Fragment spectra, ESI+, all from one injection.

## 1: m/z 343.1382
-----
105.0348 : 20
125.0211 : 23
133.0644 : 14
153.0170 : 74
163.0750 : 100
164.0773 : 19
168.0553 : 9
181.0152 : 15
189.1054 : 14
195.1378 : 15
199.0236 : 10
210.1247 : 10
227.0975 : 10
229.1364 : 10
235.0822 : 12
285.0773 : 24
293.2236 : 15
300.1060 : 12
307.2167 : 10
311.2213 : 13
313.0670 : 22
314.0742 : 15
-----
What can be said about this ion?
Precursor loses C6H12O6 to 163.0750. Ion formula probably C16H23O8+. (p = 0.69). Eluted at 268 s.

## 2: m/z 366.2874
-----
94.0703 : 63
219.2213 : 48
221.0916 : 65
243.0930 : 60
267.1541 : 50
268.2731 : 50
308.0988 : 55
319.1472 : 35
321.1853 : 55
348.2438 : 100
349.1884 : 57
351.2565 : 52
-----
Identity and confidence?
Ion formula probably C18H40NO6+. A better scan would help confirm this. Eluted at 273 s.

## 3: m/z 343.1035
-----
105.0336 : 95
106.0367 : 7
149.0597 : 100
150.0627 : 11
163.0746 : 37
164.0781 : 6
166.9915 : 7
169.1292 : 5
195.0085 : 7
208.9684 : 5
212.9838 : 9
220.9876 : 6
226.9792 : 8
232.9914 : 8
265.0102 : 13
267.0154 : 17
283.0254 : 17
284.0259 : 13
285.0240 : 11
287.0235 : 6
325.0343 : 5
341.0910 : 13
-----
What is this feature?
Likely calcium adduct ion: CaC18H23O2S+. (p = 0.55). Eluted at 324 s.

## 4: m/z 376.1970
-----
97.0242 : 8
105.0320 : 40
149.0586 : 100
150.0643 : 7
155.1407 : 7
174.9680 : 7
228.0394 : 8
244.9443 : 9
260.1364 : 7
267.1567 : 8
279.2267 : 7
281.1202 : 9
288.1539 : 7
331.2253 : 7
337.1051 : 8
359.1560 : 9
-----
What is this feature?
Likely formula C17H26O8 ([M+NH4]+, ion C17H30NO8+). Class: Benzene and substituted derivatives. (p = 0.82). Eluted at 327 s.
Possible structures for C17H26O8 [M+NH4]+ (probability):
  O=C(OCCOCCOCCOCCOCCOO)c1ccccc1 (in silico), p=0.11
  something else, p=0.89

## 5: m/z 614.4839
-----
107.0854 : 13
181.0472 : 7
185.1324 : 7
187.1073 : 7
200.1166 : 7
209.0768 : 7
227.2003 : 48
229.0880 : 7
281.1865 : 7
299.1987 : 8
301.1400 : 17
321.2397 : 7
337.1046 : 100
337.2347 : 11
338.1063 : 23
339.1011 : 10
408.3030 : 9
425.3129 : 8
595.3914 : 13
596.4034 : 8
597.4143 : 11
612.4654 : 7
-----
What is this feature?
Ion formula probably C31H68NO10+. A better scan would help confirm this. Eluted at 379 s.

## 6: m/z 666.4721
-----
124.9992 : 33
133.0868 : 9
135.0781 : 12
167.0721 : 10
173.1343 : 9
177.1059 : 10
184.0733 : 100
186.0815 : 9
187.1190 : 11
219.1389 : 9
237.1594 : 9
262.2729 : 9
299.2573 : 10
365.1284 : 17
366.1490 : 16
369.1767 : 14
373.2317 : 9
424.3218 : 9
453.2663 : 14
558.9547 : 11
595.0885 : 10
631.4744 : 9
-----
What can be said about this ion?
Tentatively the lipid PS O-28:0 (C34H68NO9P, [M+H]+). (p = 0.58). Eluted at 385 s.

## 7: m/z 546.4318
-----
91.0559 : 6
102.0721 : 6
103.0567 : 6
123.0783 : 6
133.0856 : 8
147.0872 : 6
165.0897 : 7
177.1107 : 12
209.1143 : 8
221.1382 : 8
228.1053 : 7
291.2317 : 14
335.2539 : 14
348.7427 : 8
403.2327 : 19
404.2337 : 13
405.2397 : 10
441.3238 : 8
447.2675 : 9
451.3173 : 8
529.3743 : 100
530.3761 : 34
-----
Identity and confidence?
Ion formula probably C30H60NO7+. A better scan would help confirm this. Some main peaks are unassigned, so the spectrum may be mixed. Eluted at 388 s.

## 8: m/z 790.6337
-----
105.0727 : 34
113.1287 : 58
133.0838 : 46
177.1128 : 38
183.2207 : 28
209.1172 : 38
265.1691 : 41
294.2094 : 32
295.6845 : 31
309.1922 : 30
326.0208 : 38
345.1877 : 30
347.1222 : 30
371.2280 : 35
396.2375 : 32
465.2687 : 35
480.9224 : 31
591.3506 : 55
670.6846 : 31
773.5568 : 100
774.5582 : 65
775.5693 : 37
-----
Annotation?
Ion formula probably C44H89NO8P+. A better scan would help confirm this. Eluted at 398 s.

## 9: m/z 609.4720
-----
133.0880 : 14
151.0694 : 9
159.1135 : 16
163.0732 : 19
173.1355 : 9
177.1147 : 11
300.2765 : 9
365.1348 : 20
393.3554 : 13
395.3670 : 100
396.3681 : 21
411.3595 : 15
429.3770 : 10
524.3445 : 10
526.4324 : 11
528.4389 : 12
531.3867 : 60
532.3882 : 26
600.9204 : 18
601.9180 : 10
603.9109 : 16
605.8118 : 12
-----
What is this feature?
Ion formula probably C34H66NaO7+. This ion alone may not settle the call. Eluted at 423 s.

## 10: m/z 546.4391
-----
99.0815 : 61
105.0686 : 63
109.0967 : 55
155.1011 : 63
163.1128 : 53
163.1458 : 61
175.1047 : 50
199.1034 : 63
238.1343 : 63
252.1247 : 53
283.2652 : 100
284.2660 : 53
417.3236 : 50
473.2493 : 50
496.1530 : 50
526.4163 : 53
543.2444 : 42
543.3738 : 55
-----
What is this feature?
Ion formula probably C30H60NO7+. A better scan would help confirm this. Eluted at 441 s.

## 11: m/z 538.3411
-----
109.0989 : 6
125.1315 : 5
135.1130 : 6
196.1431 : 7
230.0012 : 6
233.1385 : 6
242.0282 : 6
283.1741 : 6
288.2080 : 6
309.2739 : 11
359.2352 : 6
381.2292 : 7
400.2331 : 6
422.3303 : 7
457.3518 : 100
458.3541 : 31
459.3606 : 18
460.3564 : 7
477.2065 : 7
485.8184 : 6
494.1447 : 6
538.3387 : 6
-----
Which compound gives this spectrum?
Ion formula probably C29H48NO8+. A better scan would help confirm this. Eluted at 450 s.

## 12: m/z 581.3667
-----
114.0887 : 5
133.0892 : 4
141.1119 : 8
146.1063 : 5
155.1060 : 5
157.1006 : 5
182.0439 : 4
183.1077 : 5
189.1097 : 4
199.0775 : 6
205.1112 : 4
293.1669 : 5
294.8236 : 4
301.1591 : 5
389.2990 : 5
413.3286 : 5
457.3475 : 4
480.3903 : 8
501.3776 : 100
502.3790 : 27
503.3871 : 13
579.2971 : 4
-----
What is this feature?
Ion formula probably C30H54NaO9+. This ion alone may not settle the call. (p = 0.71). Eluted at 452 s.

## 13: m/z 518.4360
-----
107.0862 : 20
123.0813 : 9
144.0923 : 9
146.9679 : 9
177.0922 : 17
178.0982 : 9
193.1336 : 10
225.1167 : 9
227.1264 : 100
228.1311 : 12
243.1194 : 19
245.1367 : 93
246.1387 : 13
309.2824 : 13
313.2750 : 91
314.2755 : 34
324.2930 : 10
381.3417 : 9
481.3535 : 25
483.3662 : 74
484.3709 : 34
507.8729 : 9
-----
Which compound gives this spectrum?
Tentatively the lipid MG 26:1;O2 (C29H56O6, [M+NH4]+). A better scan would help confirm this. (p = 0.52). Eluted at 468 s.

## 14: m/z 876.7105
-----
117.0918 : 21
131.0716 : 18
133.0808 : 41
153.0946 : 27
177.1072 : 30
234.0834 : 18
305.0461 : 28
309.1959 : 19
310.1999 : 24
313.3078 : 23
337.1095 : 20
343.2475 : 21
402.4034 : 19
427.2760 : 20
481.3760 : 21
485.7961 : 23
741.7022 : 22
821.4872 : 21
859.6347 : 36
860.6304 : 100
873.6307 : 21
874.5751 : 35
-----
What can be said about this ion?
Ion formula probably C56H94NO6+. Eluted at 469 s.

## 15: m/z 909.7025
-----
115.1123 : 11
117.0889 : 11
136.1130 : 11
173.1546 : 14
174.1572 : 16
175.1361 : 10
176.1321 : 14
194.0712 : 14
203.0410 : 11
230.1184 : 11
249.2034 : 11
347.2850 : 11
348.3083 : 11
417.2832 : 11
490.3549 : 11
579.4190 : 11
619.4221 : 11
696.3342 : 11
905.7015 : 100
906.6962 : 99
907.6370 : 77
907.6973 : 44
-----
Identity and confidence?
Ion formula probably C58H94NaO6+. This ion alone may not settle the call. Eluted at 475 s.

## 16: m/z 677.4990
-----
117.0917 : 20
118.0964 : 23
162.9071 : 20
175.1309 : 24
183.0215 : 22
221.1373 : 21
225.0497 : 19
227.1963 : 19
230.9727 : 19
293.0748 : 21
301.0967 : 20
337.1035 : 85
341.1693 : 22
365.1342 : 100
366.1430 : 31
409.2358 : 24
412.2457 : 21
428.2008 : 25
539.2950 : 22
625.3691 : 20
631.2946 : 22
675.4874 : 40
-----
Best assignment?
Ion formula probably C37H70N2NaO7+. A better scan would help confirm this. Eluted at 476 s.

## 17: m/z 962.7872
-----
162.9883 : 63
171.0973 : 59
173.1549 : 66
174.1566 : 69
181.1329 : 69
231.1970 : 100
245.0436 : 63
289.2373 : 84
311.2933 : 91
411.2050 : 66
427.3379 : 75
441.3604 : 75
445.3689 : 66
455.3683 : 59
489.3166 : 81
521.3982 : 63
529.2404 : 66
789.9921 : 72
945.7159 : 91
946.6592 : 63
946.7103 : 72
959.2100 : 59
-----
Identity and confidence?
Ion formula probably C54H108NO12+. This ion alone may not settle the call. Eluted at 482 s.

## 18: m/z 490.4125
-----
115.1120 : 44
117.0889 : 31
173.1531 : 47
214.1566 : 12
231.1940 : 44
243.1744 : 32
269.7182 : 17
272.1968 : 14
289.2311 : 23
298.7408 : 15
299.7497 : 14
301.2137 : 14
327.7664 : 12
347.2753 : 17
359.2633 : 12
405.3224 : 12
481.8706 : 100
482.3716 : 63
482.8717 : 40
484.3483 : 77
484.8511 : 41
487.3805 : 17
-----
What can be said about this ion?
Ion formula probably C27H56NO6+. A better scan would help confirm this. Some main peaks are unassigned, so the spectrum may be mixed. Eluted at 484 s.

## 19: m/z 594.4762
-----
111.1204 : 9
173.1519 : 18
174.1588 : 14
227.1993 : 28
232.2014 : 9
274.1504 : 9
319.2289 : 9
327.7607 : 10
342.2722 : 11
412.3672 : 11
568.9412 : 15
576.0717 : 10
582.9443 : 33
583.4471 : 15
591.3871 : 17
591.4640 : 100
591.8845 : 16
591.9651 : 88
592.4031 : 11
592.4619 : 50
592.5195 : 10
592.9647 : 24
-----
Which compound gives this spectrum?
Ion formula probably C35H64NO6+. A better scan would help confirm this. Eluted at 522 s.

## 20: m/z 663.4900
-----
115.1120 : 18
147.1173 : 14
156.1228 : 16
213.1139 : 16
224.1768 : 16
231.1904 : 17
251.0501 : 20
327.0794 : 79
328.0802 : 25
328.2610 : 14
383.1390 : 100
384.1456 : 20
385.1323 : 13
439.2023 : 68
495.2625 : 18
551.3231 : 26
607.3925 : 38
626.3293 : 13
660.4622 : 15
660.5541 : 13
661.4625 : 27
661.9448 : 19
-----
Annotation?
Ion formula probably C36H68N2NaO7+. This spectrum alone may not be enough to confirm it. Eluted at 525 s.

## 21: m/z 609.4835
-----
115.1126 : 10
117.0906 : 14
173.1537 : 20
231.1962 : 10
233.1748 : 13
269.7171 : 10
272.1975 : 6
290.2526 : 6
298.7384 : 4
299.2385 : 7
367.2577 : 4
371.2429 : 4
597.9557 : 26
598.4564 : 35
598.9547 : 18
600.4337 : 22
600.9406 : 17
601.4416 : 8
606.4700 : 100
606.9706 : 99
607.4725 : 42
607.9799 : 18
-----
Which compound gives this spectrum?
Ion formula probably C35H65N2O6+. This ion alone may not settle the call. Eluted at 529 s.

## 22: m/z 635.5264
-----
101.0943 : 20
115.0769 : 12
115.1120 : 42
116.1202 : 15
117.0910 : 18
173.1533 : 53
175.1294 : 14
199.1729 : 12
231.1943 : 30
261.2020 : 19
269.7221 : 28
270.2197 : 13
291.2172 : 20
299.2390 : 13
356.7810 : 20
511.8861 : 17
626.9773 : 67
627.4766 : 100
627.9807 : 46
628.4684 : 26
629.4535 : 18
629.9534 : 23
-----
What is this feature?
Ion formula probably C39H71O6+. A better scan would help confirm this. Eluted at 540 s.

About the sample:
Organism: Homo sapiens
Mass spectrometer: maXis
Study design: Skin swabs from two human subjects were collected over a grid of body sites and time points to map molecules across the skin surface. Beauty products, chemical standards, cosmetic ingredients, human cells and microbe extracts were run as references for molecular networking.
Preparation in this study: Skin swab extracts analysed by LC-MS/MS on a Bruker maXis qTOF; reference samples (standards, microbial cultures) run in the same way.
Run details: material: skin swab
Title: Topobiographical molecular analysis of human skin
